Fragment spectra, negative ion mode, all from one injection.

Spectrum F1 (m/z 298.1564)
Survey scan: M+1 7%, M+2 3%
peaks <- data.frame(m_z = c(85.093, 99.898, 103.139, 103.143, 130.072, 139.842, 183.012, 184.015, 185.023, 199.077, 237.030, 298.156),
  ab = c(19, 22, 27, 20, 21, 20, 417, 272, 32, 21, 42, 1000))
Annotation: Ion C16H25O3S-, likely [M-H]- of C16H26O3S; structure open. Class: Benzene and substituted derivatives. What was isolated is the M+1 isotope of that ion. RT = 630 s Collision energy 35.

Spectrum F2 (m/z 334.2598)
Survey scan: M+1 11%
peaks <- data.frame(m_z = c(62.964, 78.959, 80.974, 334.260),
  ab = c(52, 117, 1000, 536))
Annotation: Ion C18H38O3P-, likely [M-H]- of C18H39O3P; structure open. What was isolated is the M+1 isotope of that ion. RT = 630 s Collision energy 35.

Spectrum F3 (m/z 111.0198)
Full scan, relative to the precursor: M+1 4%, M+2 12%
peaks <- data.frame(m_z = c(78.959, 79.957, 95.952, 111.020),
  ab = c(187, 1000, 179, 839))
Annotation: Reads as inorganic or metal-containing ion. RT = 630 s Collision energy 35.

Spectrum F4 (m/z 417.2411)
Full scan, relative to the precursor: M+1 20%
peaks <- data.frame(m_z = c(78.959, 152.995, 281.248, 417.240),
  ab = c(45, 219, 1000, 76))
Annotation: [M-H]- of C21H39O6P; a weak lead is CPA(18:1(9Z)/0:0), CCCCCCCCC=CCCCCCCCC(=O)OCC1COP(=O)(O)O1 or something close to it. Class: Glycerophospholipids. RT = 630 s Collision energy 35.
Chance of each structure for C21H39O6P [M-H]-: 0.65 CPA(18:1(9Z)/0:0), CCCCCCCCC=CCCCCCCCC(=O)OCC1COP(=O)(O)O1; 0.35 not listed

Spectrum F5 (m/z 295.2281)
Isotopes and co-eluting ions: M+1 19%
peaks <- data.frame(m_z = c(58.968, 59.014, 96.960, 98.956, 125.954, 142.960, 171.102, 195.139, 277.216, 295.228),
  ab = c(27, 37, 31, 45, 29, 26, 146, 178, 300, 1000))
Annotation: Losses from the precursor: H2O to 277.216. Tentatively the lipid FA 18:2;O (C18H32O3, [M-H]-). RT = 630 s Collision energy 35.

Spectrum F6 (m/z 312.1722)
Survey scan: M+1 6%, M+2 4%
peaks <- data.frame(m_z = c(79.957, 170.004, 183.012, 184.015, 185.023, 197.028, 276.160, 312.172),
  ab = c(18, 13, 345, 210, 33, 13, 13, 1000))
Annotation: Ion C17H27O3S-, likely [M-H]- of C17H28O3S; structure open. Class: Benzene and substituted derivatives. What was isolated is the M+1 isotope of that ion. RT = 631 s Collision energy 35.

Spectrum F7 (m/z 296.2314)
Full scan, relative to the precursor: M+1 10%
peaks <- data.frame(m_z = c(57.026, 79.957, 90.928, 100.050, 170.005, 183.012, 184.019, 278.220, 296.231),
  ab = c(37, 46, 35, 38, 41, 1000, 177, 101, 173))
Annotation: Losses from the precursor: H2O to 278.220. Tentative composition C18H31O3-. What was isolated is the M+1 isotope of that ion. RT = 631 s Collision energy 35.

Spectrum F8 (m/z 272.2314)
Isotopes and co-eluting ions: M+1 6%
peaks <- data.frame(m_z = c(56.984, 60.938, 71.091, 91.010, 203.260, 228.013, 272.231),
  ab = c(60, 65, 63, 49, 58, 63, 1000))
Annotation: The ion is C16H31O3-. What was isolated is the M+1 isotope of that ion. RT = 631 s Collision energy 35.

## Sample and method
Source: Homo sapiens
Acquired on: Thermo Fusion Tribrid Orbitrap
Study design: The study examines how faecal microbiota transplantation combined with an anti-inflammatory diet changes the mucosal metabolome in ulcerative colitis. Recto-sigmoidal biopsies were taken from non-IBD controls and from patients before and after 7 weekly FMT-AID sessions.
Material: colon biopsy
Treatment: before FMT-AID
Clinical group: ulcerative colitis
Run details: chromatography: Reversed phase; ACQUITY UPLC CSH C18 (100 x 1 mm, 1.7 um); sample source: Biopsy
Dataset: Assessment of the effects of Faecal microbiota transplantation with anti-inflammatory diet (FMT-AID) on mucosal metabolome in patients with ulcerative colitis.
